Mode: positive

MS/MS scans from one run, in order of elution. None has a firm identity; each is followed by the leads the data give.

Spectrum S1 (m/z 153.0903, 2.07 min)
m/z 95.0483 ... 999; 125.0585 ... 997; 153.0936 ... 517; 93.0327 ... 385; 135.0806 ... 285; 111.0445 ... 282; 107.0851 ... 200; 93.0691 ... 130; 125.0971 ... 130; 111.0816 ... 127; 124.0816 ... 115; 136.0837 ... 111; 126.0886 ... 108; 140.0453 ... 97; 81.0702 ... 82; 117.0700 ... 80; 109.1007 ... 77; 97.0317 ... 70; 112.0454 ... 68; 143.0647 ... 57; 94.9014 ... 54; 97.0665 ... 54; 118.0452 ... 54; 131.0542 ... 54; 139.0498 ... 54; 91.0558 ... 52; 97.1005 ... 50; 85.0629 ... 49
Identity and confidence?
Losses from the precursor: H2O to 135.0806, C2H4 to 125.0585, CH2O2 to 107.0851, C2H4O2 to 93.0691. Fragments with one fitting formula: 135.0806 C9H11O+, 111.0445 C6H7O2+, 109.1007 C8H13+, 107.0851 C8H11+, 97.1005 C7H13+, 93.0691 C7H9+, 81.0702 C6H9+. No confident formula. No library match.

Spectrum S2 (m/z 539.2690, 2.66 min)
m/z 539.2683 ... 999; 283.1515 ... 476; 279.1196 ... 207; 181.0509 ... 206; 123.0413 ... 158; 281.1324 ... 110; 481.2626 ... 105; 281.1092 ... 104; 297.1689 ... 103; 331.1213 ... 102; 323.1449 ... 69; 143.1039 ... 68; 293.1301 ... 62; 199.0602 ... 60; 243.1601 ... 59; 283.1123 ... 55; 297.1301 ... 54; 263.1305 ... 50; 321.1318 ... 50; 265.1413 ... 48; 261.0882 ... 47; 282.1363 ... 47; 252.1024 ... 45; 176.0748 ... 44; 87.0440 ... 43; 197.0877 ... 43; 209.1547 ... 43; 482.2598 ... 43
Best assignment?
Fragments with one fitting formula: 87.0440 C4H7O2+. No confident formula. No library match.

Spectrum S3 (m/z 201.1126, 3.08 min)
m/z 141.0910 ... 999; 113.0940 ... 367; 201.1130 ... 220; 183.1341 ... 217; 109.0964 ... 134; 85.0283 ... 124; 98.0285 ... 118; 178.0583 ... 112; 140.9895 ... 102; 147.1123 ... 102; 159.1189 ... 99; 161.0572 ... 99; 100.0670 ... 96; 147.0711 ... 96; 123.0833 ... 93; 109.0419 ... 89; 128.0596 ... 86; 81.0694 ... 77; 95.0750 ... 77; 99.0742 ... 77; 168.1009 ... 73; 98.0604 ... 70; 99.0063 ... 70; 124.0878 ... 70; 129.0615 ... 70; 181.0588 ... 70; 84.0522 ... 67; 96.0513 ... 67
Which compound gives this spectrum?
Tentative composition C10H17O4+.

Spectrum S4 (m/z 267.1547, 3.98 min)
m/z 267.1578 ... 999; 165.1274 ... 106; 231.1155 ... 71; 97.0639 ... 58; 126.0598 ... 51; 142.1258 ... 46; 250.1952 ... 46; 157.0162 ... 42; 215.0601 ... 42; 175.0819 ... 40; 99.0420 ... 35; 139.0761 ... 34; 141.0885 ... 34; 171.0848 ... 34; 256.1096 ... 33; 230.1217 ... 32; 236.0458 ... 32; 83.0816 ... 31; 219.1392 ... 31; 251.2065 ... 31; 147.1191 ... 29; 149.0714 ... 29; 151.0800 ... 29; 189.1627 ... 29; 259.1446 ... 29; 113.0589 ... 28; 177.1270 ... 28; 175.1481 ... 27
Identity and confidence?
No confident formula. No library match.

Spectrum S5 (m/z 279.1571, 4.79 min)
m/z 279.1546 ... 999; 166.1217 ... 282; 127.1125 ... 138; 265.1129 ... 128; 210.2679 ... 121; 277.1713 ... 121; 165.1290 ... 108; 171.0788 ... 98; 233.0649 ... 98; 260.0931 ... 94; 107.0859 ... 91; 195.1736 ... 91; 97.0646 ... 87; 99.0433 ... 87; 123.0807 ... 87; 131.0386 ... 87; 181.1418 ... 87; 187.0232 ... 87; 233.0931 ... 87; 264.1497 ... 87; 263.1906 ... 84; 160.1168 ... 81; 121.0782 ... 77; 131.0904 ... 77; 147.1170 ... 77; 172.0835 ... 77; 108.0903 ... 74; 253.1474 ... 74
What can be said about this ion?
Tentative composition C14H24NaO4+. This spectrum alone may not be enough to confirm it.
